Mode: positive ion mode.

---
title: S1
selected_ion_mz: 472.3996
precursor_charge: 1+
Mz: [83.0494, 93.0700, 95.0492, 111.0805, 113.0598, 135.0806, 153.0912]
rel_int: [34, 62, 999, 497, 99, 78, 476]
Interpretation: C27H54NO5+; most likely C27H50O5 as [M+NH4]+. No structure assigned. A better scan would help confirm this. RT 6.1 min.
Peaks:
93.0700 = C7H9+
95.0492 = C6H7O+
111.0805 = C7H11O+
113.0598 = C6H9O2+
135.0806 = C9H11O+
153.0912 = C9H13O2+

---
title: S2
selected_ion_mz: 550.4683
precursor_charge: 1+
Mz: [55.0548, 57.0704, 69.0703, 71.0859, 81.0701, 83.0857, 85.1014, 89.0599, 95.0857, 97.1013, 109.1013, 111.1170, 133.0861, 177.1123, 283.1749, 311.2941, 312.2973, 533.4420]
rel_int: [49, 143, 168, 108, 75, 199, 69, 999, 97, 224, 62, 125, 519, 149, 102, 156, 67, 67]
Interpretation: [M+NH4]+ of C30H60O7; a weak lead is CCCCCCCCC=CCCCCCCCCOCCOCCOCCOCCOCCOCCO or something close to it. Likely class: Organooxygen compounds. RT 6.0 min.
Possible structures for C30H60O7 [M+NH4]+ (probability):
CCCCCCCCC=CCCCCCCCCOCCOCCOCCOCCOCCOCCO: 62%
something else: 38%
Peaks:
55.0548 = C4H7+
57.0704 = C4H9+
69.0703 = C5H9+
71.0859 = C5H11+
81.0701 = C6H9+
83.0857 = C6H11+
85.1014 = C6H13+
95.0857 = C7H11+
97.1013 = C7H13+
109.1013 = C8H13+
111.1170 = C8H15+
283.1749 = C12H27O7+
533.4420 = C30H61O7+ (NH3 lost)

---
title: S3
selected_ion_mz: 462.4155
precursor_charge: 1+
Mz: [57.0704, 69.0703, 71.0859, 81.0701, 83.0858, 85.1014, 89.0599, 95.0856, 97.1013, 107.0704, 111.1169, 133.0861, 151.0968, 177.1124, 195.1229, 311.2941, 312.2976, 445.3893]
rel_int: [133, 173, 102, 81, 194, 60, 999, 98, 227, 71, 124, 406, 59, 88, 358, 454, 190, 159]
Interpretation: [M+NH4]+ of C26H52O5; a weak lead is 2-[2-[2-(2-octadec-9-enoxyethoxy)ethoxy]ethoxy]ethanol, CCCCCCCCC=CCCCCCCCCOCCOCCOCCOCCO or something close to it. RT 6.0 min.
Possible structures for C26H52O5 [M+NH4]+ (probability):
2-[2-[2-(2-octadec-9-enoxyethoxy)ethoxy]ethoxy]ethanol, CCCCCCCCC=CCCCCCCCCOCCOCCOCCOCCO: 66%
something else: 34%
Peaks:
57.0704 = C4H9+
69.0703 = C5H9+
71.0859 = C5H11+
81.0701 = C6H9+
83.0858 = C6H11+
85.1014 = C6H13+
95.0856 = C7H11+
97.1013 = C7H13+
107.0704 = C4H11O3+
111.1169 = C8H15+
151.0968 = C6H15O4+
195.1229 = C8H19O5+
445.3893 = C26H53O5+ (NH3 lost)

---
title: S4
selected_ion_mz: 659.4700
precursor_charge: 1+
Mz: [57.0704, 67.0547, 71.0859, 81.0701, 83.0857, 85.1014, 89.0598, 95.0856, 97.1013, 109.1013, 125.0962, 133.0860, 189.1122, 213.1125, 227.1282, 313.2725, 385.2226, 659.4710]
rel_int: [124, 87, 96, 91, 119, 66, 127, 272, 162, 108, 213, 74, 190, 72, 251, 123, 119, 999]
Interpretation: Fragments with one fitting formula: 109.1013 C8H13+, 97.1013 C7H13+, 95.0856 C7H11+, 89.0598 C4H9O2+, 85.1014 C6H13+, 83.0857 C6H11+, 81.0701 C6H9+, 71.0859 C5H11+, 67.0547 C5H7+, 57.0704 C4H9+. Often a marker: 89.0598 (polyethylene glycol unit); isomers are possible. Candidate ion formulas, none certain: C36H67O10+ (96% of fragment height). RT 6.0 min.

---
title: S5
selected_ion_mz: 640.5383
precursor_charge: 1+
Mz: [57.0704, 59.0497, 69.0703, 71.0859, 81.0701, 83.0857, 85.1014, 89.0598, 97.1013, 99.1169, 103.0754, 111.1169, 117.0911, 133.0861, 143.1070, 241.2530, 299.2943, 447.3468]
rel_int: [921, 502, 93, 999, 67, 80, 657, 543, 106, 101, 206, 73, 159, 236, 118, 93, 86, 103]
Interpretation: [M+NH4]+ of C34H70O9; a weak lead is CCCCCCCCCCCCCCCCCCOCCOCCOCCOCCOCCOCCOCCOCCO or something close to it. Likely class: Organooxygen compounds. RT 6.1 min.
Possible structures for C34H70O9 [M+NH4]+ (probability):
CCCCCCCCCCCCCCCCCCOCCOCCOCCOCCOCCOCCOCCOCCO: 57%
something else: 43%
Peaks:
57.0704 = C4H9+
59.0497 = C3H7O+
69.0703 = C5H9+
71.0859 = C5H11+
81.0701 = C6H9+
83.0857 = C6H11+
85.1014 = C6H13+
97.1013 = C7H13+
99.1169 = C7H15+
103.0754 = C5H11O2+
111.1169 = C8H15+
117.0911 = C6H13O2+
143.1070 = C8H15O2+
241.2530 = C16H33O+
299.2943 = C19H39O2+

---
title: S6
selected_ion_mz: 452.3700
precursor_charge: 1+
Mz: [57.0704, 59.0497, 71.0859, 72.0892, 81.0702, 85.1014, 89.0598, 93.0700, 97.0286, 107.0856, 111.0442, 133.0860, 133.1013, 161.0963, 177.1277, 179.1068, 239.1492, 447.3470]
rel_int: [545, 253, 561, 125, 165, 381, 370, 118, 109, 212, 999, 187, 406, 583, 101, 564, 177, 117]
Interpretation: Tentative composition C27H50NO4+. RT 6.1 min.
Peaks:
57.0704 = C4H9+
59.0497 = C3H7O+
71.0859 = C5H11+
81.0702 = C6H9+
85.1014 = C6H13+
93.0700 = C7H9+
97.0286 = C5H5O2+
107.0856 = C8H11+
111.0442 = C6H7O2+
161.0963 = C11H13O+
177.1277 = C12H17O+
179.1068 = C11H15O2+

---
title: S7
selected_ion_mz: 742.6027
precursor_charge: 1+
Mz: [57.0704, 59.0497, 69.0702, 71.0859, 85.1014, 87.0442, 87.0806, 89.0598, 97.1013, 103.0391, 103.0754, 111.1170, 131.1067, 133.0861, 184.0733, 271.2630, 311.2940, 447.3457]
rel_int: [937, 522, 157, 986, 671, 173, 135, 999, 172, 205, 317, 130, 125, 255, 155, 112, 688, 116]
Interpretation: C39H84NO11+; most likely C39H80O11 as [M+NH4]+. No structure assigned. RT 6.1 min.
Possible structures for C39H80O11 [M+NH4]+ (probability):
CCCCCCCCCCCCOCCOCCOCCOCCOCCOCCOCCOCCOCCOCCOCCCCCCC: 5%
CCCCCCCCCCCCOCCOCCOCCOCC(C)OCC(C)OCC(C)OCC(C)OCC(C)OCC(C)OCC(C)O (in silico): 5%
CCCCCCCCCCCCOCC(C)OCC(C)OCC(C)OCC(C)OCC(C)OCC(C)OCC(C)OCCOCCOCCO (in silico): 3%
something else: 87%
Peaks:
57.0704 = C4H9+
59.0497 = C3H7O+
69.0702 = C5H9+
71.0859 = C5H11+
85.1014 = C6H13+
87.0442 = C4H7O2+
87.0806 = C5H11O+
97.1013 = C7H13+
103.0391 = C4H7O3+
103.0754 = C5H11O2+
111.1170 = C8H15+
131.1067 = C7H15O2+
184.0733 = C9H12O4+•
271.2630 = C17H35O2+
311.2940 = C20H39O2+

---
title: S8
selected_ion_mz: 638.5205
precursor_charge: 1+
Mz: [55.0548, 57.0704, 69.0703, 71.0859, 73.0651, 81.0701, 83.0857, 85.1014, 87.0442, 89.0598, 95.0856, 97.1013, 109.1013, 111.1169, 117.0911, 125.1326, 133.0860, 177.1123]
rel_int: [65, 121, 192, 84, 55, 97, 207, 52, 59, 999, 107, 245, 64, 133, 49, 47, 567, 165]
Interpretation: [M+NH4]+ of C34H68O9; a weak lead is CCCCCCCCC=CCCCCCCCCOCCOCCOCCOCCOCCOCCOCCOCCO or something close to it. Likely class: Organooxygen compounds. RT 6.0 min.
Possible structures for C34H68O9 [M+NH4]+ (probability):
CCCCCCCCC=CCCCCCCCCOCCOCCOCCOCCOCCOCCOCCOCCO: 53%
CCCCCCCCC=CCCCCCCCCC(O)COCCOCCOCCOCCOCCOCCOCCO: 6%
something else: 41%
Peaks:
55.0548 = C4H7+
57.0704 = C4H9+
69.0703 = C5H9+
71.0859 = C5H11+
73.0651 = C4H9O+
81.0701 = C6H9+
83.0857 = C6H11+
85.1014 = C6H13+
87.0442 = C4H7O2+
95.0856 = C7H11+
97.1013 = C7H13+
109.1013 = C8H13+
111.1169 = C8H15+
117.0911 = C6H13O2+
125.1326 = C9H17+

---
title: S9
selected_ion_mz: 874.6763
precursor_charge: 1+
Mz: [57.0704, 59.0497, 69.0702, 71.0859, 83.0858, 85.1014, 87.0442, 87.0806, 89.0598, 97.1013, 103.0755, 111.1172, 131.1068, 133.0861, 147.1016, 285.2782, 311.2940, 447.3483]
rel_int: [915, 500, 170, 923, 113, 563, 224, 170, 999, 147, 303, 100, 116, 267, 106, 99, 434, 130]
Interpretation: Fragments with one fitting formula: 131.1068 C7H15O2+, 111.1172 C8H15+, 97.1013 C7H13+, 89.0598 C4H9O2+, 87.0806 C5H11O+, 87.0442 C4H7O2+, 85.1014 C6H13+, 83.0858 C6H11+, 71.0859 C5H11+, 69.0702 C5H9+, 59.0497 C3H7O+, 57.0704 C4H9+. Often a marker: 89.0598 (polyethylene glycol unit); isomers are possible. RT 6.0 min.

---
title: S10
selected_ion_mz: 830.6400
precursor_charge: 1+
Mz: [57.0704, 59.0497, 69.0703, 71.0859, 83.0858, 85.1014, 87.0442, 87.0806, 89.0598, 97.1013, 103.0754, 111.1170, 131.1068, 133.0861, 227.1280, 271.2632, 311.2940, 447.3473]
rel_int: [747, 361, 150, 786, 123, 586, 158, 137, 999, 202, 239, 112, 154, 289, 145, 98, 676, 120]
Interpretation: Tentative composition C46H88NO11+. A better scan would help confirm this. RT 6.0 min.
Peaks:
57.0704 = C4H9+
59.0497 = C3H7O+
69.0703 = C5H9+
71.0859 = C5H11+
83.0858 = C6H11+
85.1014 = C6H13+
87.0442 = C4H7O2+
87.0806 = C5H11O+
97.1013 = C7H13+
103.0754 = C5H11O2+
111.1170 = C8H15+
131.1068 = C7H15O2+
227.1280 = C12H19O4+
271.2632 = C17H35O2+
311.2940 = C20H39O2+
447.3473 = C28H47O4+

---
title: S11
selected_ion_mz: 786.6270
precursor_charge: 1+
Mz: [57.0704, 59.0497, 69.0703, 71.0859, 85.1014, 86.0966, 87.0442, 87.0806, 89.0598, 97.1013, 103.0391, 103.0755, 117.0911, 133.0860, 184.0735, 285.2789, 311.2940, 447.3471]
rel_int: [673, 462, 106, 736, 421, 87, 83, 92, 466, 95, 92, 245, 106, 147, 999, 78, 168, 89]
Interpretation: Fragments with one fitting formula: 103.0391 C4H7O3+, 97.1013 C7H13+, 89.0598 C4H9O2+, 87.0806 C5H11O+, 87.0442 C4H7O2+, 86.0966 C5H12N+, 85.1014 C6H13+, 71.0859 C5H11+, 69.0703 C5H9+, 59.0497 C3H7O+, 57.0704 C4H9+. Often a marker: 89.0598 (polyethylene glycol unit); isomers are possible. RT 6.1 min.

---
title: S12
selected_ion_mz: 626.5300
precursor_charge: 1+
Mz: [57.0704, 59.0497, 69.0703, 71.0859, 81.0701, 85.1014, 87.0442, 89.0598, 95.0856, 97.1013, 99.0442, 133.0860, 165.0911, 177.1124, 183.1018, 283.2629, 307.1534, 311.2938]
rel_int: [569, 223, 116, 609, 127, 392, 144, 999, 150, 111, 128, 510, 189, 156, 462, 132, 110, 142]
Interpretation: Fragments with one fitting formula: 97.1013 C7H13+, 95.0856 C7H11+, 89.0598 C4H9O2+, 87.0442 C4H7O2+, 85.1014 C6H13+, 81.0701 C6H9+, 71.0859 C5H11+, 69.0703 C5H9+, 59.0497 C3H7O+, 57.0704 C4H9+. Often a marker: 89.0598 (polyethylene glycol unit); isomers are possible. RT 6.1 min.

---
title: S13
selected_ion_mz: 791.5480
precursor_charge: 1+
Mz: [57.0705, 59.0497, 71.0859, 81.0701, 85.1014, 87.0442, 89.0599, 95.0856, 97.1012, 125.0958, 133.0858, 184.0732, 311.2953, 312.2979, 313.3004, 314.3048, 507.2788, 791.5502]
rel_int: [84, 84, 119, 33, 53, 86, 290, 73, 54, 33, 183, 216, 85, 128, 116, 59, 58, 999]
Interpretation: Fragments with one fitting formula: 97.1012 C7H13+, 95.0856 C7H11+, 89.0599 C4H9O2+, 87.0442 C4H7O2+, 85.1014 C6H13+, 81.0701 C6H9+, 71.0859 C5H11+, 59.0497 C3H7O+, 57.0705 C4H9+. Often a marker: 89.0599 (polyethylene glycol unit); isomers are possible. RT 6.0 min.

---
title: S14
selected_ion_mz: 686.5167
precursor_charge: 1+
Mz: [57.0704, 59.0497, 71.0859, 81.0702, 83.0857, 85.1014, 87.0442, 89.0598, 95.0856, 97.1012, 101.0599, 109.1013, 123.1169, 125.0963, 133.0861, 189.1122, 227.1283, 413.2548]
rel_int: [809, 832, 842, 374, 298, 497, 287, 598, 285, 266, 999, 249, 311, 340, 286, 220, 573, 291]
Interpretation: Tentative composition C38H72NO9+. A better scan would help confirm this. RT 6.1 min.
Peaks:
57.0704 = C4H9+
59.0497 = C3H7O+
71.0859 = C5H11+
81.0702 = C6H9+
83.0857 = C6H11+
85.1014 = C6H13+
87.0442 = C4H7O2+
95.0856 = C7H11+
97.1012 = C7H13+
101.0599 = C5H9O2+
109.1013 = C8H13+
123.1169 = C9H15+
189.1122 = C9H17O4+
227.1283 = C12H19O4+
413.2548 = C22H37O7+

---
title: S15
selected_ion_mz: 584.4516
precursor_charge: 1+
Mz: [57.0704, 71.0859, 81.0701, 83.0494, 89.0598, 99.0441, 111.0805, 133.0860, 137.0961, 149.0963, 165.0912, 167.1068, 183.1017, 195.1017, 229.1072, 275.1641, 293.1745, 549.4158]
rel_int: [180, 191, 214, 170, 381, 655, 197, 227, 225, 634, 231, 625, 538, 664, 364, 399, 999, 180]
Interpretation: Tentative composition C33H62NO7+. RT 6.1 min.
Peaks:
57.0704 = C4H9+
71.0859 = C5H11+
81.0701 = C6H9+
83.0494 = C5H7O+
99.0441 = C5H7O2+
111.0805 = C7H11O+
137.0961 = C9H13O+
149.0963 = C10H13O+
165.0912 = C10H13O2+
167.1068 = C10H15O2+
183.1017 = C10H15O3+
195.1017 = C11H15O3+
229.1072 = C11H17O5+
275.1641 = C17H23O3+
293.1745 = C17H25O4+
549.4158 = C33H57O6+ (H2O + NH3 lost)

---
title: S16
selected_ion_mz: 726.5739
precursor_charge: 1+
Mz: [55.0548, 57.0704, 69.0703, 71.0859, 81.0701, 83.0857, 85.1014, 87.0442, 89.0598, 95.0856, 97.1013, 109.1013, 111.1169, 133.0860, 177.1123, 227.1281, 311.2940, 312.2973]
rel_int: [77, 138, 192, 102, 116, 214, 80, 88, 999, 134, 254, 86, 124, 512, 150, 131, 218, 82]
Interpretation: [M+NH4]+ of C38H76O11; a weak lead is CCCCCCCCC=CCCCCCCCCOCCOCCOCCOCCOCCOCCOCCOCCOCCOCCO or something close to it. Likely class: Organooxygen compounds. RT 6.0 min.
Possible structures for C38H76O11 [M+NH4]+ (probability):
CCCCCCCCC=CCCCCCCCCOCCOCCOCCOCCOCCOCCOCCOCCOCCOCCO: 62%
something else: 38%
Peaks:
55.0548 = C4H7+
57.0704 = C4H9+
69.0703 = C5H9+
71.0859 = C5H11+
81.0701 = C6H9+
83.0857 = C6H11+
85.1014 = C6H13+
87.0442 = C4H7O2+
95.0856 = C7H11+
97.1013 = C7H13+
109.1013 = C8H13+
111.1169 = C8H15+
227.1281 = C12H19O4+
311.2940 = C20H39O2+

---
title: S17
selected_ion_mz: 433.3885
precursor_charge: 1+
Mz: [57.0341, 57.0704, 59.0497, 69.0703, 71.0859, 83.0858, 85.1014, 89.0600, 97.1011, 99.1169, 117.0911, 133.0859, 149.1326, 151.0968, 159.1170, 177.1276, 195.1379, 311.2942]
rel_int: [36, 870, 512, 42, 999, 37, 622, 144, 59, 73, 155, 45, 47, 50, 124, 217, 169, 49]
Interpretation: C25H53O5+; most likely C25H52O5 as [M+H]+. No structure assigned. Likely class: Organooxygen compounds. RT 6.1 min.
Possible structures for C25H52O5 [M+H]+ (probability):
CCCCCCCCCCCCCOCC(C)OCC(C)OCC(C)OCC(C)O (in silico): 16%
something else: 84%
Peaks:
57.0704 = C4H9+
59.0497 = C3H7O+
69.0703 = C5H9+
71.0859 = C5H11+
85.1014 = C6H13+
97.1011 = C7H13+
99.1169 = C7H15+
117.0911 = C6H13O2+
149.1326 = C11H17+
151.0968 = C6H15O4+
159.1170 = C12H15+
177.1276 = C12H17O+
195.1379 = C12H19O2+

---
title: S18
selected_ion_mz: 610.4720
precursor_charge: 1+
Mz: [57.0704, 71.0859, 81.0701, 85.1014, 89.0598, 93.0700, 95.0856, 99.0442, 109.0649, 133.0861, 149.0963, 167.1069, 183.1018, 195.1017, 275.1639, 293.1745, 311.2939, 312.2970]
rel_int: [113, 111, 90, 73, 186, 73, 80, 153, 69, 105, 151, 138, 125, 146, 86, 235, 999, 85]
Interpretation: Fragments with one fitting formula: 95.0856 C7H11+, 93.0700 C7H9+, 89.0598 C4H9O2+, 85.1014 C6H13+, 81.0701 C6H9+, 71.0859 C5H11+, 57.0704 C4H9+. Often a marker: 89.0598 (polyethylene glycol unit); isomers are possible. RT 6.1 min.

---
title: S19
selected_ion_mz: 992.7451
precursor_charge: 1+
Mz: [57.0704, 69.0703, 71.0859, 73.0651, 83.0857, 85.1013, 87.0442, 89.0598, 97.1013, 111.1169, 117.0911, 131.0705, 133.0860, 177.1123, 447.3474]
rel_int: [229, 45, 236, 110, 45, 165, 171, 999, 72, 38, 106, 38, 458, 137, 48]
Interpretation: [M+NH4]+ of C50H102O17; a weak lead is CCCCCCCCCCCCCCCCCCOCCOCCOCCOCCOCCOCCOCCOCCOCCOCCOCCOCCOCCOCCOCCOCCO or something close to it. RT 6.1 min.
Possible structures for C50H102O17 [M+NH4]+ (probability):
CCCCCCCCCCCCCCCCCCOCCOCCOCCOCCOCCOCCOCCOCCOCCOCCOCCOCCOCCOCCOCCOCCO: 40%
CC(C)CCCCCCCCCCCCCCCOCCOCCOCCOCCOCCOCCOCCOCCOCCOCCOCCOCCOCCOCCOCCOCCO: 7%
something else: 53%
Peaks:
57.0704 = C4H9+
69.0703 = C5H9+
71.0859 = C5H11+
73.0651 = C4H9O+
83.0857 = C6H11+
85.1013 = C6H13+
87.0442 = C4H7O2+
89.0598 = C4H9O2+
97.1013 = C7H13+
117.0911 = C6H13O2+
177.1123 = C8H17O4+
447.3474 = C28H47O4+

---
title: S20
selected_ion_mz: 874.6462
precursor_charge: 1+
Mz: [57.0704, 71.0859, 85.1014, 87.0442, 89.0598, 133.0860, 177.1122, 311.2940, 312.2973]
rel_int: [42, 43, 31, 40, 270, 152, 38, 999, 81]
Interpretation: C44H92NO15+; most likely C44H88O15 as [M+NH4]+. No structure assigned. RT 6.0 min.
Possible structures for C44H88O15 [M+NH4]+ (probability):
CCCCCCCCCCCCCCCCCC(=O)OCCOCCOCCOCCOCCOCCOCCOCCOCCOCCOCCOCCOCCO (in silico): 22%
something else: 78%
Peaks:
57.0704 = C4H9+
71.0859 = C5H11+
87.0442 = C4H7O2+
89.0598 = C4H9O2+
311.2940 = C20H39O2+

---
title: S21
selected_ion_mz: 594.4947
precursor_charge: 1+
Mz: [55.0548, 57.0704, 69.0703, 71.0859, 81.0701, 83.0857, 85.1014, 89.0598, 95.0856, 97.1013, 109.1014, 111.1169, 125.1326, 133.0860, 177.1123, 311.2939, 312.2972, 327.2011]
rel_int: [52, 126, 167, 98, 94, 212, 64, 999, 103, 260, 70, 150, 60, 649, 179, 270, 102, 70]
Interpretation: [M+NH4]+ of C32H64O8; a weak lead is CCCCCCCCC=CCCCCCCCCOCCOCCOCCOCCOCCOCCOCCO or something close to it. RT 6.0 min.
Possible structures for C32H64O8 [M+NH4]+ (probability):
CCCCCCCCC=CCCCCCCCCOCCOCCOCCOCCOCCOCCOCCO: 59%
something else: 41%
Peaks:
55.0548 = C4H7+
57.0704 = C4H9+
69.0703 = C5H9+
71.0859 = C5H11+
81.0701 = C6H9+
83.0857 = C6H11+
85.1014 = C6H13+
95.0856 = C7H11+
97.1013 = C7H13+
109.1014 = C8H13+
111.1169 = C8H15+
125.1326 = C9H17+
311.2939 = C20H39O2+
327.2011 = C14H31O8+

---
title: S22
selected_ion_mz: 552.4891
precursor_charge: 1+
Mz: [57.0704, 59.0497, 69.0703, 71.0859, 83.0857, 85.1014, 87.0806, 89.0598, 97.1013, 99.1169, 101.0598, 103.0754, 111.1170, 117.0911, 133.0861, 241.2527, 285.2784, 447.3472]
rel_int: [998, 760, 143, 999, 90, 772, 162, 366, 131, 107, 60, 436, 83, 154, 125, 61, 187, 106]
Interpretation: Fragments with one fitting formula: 111.1170 C8H15+, 99.1169 C7H15+, 97.1013 C7H13+, 89.0598 C4H9O2+, 87.0806 C5H11O+, 85.1014 C6H13+, 83.0857 C6H11+, 71.0859 C5H11+, 69.0703 C5H9+, 59.0497 C3H7O+, 57.0704 C4H9+. Often a marker: 89.0598 (polyethylene glycol unit); isomers are possible. RT 6.1 min.

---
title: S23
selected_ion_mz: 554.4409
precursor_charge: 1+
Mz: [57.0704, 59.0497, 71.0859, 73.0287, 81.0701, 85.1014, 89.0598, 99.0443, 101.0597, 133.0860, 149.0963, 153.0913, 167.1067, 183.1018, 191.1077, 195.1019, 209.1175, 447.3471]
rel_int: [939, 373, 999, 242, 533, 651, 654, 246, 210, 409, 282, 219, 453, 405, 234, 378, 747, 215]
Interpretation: Tentative composition C32H60NO6+. Another ion of the same compound would help confirm this. RT 6.1 min.
Peaks:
57.0704 = C4H9+
59.0497 = C3H7O+
71.0859 = C5H11+
73.0287 = C3H5O2+
81.0701 = C6H9+
85.1014 = C6H13+
99.0443 = C5H7O2+
101.0597 = C5H9O2+
149.0963 = C10H13O+
153.0913 = C9H13O2+
167.1067 = C10H15O2+
183.1018 = C10H15O3+
191.1077 = C12H15O2+
195.1019 = C11H15O3+
209.1175 = C12H17O3+

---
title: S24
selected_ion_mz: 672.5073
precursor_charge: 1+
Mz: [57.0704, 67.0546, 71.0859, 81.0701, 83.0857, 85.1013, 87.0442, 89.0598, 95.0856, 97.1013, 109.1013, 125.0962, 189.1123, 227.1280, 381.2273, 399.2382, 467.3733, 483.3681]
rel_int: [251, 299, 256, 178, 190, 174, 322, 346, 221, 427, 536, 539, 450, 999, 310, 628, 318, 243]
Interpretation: Tentative composition C37H70NO9+. RT 6.1 min.
Peaks:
57.0704 = C4H9+
67.0546 = C5H7+
71.0859 = C5H11+
81.0701 = C6H9+
83.0857 = C6H11+
85.1013 = C6H13+
87.0442 = C4H7O2+
95.0856 = C7H11+
97.1013 = C7H13+
109.1013 = C8H13+
189.1123 = C9H17O4+
227.1280 = C12H19O4+
399.2382 = C21H35O7+
467.3733 = C28H51O5+
483.3681 = C28H51O6+

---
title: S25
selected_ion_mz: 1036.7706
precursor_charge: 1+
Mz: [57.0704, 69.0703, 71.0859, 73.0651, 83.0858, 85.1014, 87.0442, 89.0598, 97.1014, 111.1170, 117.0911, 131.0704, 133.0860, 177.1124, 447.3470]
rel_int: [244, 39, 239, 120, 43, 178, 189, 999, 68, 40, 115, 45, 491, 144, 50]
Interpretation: C52H110NO18+; most likely C52H106O18 as [M+NH4]+. No structure assigned. RT 6.1 min.
Possible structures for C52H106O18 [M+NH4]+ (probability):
CCCCCCCCCCCCCCCCCCOCCOCCOCCOCCOCCOCCOCCOCCOCCOCCOCCOCCOCCOCCOCCOCCOCCO: 48%
something else: 52%
Peaks:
57.0704 = C4H9+
71.0859 = C5H11+
73.0651 = C4H9O+
83.0858 = C6H11+
85.1014 = C6H13+
87.0442 = C4H7O2+
89.0598 = C4H9O2+
97.1014 = C7H13+
111.1170 = C8H15+
117.0911 = C6H13O2+
131.0704 = C6H11O3+
177.1124 = C8H17O4+
447.3470 = C28H47O4+

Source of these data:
Sample origin: Homo sapiens
MS platform: Q Exactive
Extract: ethanol-water (9:1)
Material: oral cavity
Method: C18 positive ESI, Q Exactive
Clinical group: healthy
Data set: Amerindians UrbanizationGradient
Accession: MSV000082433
